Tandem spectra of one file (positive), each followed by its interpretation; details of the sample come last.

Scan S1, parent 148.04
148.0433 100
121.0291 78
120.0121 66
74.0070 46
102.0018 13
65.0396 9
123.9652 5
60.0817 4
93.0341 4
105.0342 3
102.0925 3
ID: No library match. Formula: undetermined. Small ions: 93.0341 C6H5O+. tR 9.3 min.

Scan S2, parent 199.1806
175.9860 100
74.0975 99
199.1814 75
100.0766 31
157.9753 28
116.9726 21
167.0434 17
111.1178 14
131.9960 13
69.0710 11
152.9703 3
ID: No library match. Formula: undetermined. Small ions: 111.1178 C8H15+, 100.0766 C5H10NO+, 74.0975 C4H12N+. tR 9.3 min.

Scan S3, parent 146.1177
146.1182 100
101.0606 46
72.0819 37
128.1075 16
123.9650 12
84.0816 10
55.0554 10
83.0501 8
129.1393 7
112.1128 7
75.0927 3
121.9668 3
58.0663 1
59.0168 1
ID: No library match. Formula: undetermined. Small ions: 128.1075 C7H14NO+, 112.1128 C7H14N+, 101.0606 C5H9O2+, 84.0816 C5H10N+, 75.0927 C3H11N2+. Commonly read as 84.0816 (lysine or pipecolate immonium), though other structures fit. tR 9.3 min.

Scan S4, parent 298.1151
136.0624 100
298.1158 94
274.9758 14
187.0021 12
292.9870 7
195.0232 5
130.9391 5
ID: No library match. Formula: undetermined. Small ions: 136.0624 C5H6N5+. Commonly read as 136.0624 (protonated adenine), though other structures fit. tR 9.3 min.

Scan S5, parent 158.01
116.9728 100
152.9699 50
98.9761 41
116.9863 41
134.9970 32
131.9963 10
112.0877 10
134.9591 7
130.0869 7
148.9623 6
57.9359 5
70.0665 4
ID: Reads as inorganic or metal-containing ion. (p = 0.80). tR 9.3 min.

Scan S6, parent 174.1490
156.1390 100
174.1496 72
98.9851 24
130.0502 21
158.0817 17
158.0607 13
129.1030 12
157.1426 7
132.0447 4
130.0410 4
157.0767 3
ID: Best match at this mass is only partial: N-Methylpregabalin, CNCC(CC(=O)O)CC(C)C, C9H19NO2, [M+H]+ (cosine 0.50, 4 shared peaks). Formula: undetermined. Small ions: 156.1390 C9H18NO+, 129.1030 C6H13N2O+. tR 9.3 min.

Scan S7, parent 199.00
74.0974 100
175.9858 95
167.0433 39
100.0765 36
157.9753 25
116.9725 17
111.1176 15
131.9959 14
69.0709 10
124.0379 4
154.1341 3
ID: Reads as metal adduct ion. (p = 0.70). tR 9.4 min.

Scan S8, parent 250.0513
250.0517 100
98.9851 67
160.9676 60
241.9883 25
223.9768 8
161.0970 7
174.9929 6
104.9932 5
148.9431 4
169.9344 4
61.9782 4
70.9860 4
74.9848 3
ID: Reads as inorganic or metal-containing ion. (p = 0.80). tR 9.4 min.

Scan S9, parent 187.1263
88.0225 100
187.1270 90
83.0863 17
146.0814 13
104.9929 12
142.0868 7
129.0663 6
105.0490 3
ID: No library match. Formula: undetermined. Small ions: 83.0863 C6H11+. tR 9.4 min.

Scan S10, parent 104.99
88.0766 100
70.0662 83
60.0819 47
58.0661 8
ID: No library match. Formula: undetermined. tR 9.5 min.

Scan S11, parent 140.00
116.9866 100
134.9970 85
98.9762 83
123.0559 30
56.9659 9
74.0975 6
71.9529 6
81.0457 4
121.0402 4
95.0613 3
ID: Reads as inorganic or metal-containing ion. (p = 0.80). tR 9.5 min.

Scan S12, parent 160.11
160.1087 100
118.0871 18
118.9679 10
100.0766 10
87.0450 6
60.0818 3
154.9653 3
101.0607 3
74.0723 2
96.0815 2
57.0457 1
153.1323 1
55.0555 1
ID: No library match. Formula: undetermined. Small ions: 118.0871 C5H12NO2+, 101.0607 C5H9O2+, 100.0766 C5H10NO+, 96.0815 C6H10N+, 87.0450 C4H7O2+, 74.0723 C2H8N3+, 57.0457 C2H5N2+. tR 9.5 min.

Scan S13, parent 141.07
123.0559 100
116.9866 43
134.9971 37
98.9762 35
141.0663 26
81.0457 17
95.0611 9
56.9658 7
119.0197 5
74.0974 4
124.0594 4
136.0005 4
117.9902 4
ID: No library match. Formula: undetermined. tR 9.6 min.

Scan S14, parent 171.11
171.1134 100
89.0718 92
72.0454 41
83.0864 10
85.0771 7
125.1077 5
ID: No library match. Formula: undetermined. Small ions: 89.0718 C3H9N2O+. tR 9.6 min.

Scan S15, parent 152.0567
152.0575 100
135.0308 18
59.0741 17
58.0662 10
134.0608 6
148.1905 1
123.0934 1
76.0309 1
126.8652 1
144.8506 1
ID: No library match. Formula: undetermined. Small ions: 135.0308 C5H3N4O+. tR 9.6 min.

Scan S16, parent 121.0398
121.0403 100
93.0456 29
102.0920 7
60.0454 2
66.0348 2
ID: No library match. Formula: undetermined. Small ions: 93.0456 C5H5N2+, 66.0348 C4H4N+. tR 9.6 min.

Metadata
Organism: Microbacterium_sp
Mass spectrometer: Q Exactive
Preparation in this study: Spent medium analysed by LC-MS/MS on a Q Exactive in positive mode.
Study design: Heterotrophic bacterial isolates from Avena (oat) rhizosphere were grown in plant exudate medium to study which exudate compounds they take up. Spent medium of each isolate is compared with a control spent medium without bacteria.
Run details: material: spent medium; treatment: bacterial isolate incubation in plant exudates; strain: URHA0036; method: Q Exactive, positive mode, LC-MS/MS
Project: Avena isolates exudates uptake
Tags: Avena, isolates, exudates, uptake
